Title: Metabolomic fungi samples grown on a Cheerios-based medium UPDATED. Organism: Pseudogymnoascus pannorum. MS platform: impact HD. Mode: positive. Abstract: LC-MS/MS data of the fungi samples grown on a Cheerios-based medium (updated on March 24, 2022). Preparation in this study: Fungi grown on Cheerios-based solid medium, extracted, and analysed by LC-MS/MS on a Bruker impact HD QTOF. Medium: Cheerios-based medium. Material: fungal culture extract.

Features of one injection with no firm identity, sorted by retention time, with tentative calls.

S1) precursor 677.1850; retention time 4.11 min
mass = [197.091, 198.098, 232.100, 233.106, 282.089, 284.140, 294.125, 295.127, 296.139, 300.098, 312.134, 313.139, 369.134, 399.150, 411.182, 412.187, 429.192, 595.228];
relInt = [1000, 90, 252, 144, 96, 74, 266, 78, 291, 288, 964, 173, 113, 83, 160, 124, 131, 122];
label = ["C9H13N2O3+", "C7H12N5O2+", "C10H18NO3S+", "", "C12H16N3O3S+", "", "C14H20N3O2S+", "", "C17H18N3O2+", "", "", "", "", "", "", "", "", "C32H31N6O6+"]
Interpretation: Likely formula C32H32N6O7S2 ([M+H]+, ion C32H33N6O7S2+).
Chance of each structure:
  C=C1C(=O)N2C3Nc4ccccc4C3(C34c5ccccc5NC3N3C(=O)C5(C(C)C)SSC3(C(=O)N5C)C4O)C(O)C2(O)C(=O)N1C as [M+H]+ (in silico) 0.08
  CC(C)C12SSC3(C(=O)N1C)C(O)C1(C45c6ccccc6NC4N4C(=O)C(CO)N(C)C(=O)C4(O)C5O)c4ccccc4NC1N3C2=O as [M+H-H2O]+ (in silico) 0.03
  not listed 0.89

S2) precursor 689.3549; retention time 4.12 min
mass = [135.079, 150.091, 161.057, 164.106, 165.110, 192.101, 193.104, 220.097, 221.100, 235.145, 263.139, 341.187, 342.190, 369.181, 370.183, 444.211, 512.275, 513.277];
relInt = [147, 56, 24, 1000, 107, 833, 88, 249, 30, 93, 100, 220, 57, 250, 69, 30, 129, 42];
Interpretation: Low-mass fragments fit 164.106 C10H14NO+, 150.091 C9H12NO+. Formula: undetermined. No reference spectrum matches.

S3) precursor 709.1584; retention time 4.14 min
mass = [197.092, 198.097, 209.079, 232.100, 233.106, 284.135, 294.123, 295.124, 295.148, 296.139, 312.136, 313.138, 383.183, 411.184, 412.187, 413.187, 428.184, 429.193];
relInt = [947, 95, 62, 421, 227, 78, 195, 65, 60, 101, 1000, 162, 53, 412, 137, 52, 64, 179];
label = ["C9H13N2O3+", "", "", "", "", "C11H18N5O4+", "", "", "", "C17H18N3O2+", "", "", "", "C22H27N4O2S+", "", "", "", ""]
Interpretation: Best ion formula, uncertain: C32H33N6O7S3+.

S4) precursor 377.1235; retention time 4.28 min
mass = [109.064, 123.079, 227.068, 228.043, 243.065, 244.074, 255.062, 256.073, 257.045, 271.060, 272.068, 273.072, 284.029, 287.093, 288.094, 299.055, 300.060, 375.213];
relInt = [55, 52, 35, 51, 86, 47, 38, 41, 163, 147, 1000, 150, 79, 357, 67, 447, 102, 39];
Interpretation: Likely formula C19H20O8 ([M+H]+, ion C19H21O8+).

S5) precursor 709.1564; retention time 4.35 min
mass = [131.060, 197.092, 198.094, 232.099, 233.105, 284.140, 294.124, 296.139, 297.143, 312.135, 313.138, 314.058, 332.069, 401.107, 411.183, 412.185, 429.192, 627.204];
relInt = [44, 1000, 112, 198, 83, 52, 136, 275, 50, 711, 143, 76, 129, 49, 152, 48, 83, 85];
label = ["C8H7N2+", "C9H13N2O3+", "", "C10H18NO3S+", "", "", "", "", "", "", "", "", "", "", "", "", "", ""]
Interpretation: Best ion formula, uncertain: C32H33N6O7S3+.

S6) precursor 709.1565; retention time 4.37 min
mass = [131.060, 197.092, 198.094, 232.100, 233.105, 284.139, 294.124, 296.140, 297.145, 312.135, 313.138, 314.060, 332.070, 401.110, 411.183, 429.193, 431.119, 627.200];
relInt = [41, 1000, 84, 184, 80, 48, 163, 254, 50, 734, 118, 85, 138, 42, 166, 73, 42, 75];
label = ["C8H7N2+", "C9H13N2O3+", "", "C10H18NO3S+", "", "", "", "", "", "", "", "", "", "", "", "", "", "C32H31N6O6S+"]
Interpretation: Best ion formula, uncertain: C32H33N6O7S3+.

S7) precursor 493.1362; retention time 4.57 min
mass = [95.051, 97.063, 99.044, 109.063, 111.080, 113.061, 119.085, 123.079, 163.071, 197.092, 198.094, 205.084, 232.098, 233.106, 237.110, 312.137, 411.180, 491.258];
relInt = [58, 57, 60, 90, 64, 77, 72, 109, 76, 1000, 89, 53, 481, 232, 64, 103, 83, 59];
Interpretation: Best ion formula, uncertain: C25H25N4O3S2+.

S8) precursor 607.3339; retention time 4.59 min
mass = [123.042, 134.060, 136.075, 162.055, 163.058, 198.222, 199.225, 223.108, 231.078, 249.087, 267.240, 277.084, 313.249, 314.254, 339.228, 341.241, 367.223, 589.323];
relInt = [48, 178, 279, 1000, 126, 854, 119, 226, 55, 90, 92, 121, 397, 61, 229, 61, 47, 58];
label = ["", "C8H8NO+", "C8H10NO+", "C9H8NO2+", "", "C13H28N+", "", "C11H15N2O3+", "", "", "", "C16H11N3O2+•", "C17H33N2O3+", "", "C18H31N2O4+", "", "", "C30H45N4O8+"]
Interpretation: Best ion formula, uncertain: C30H47N4O9+.
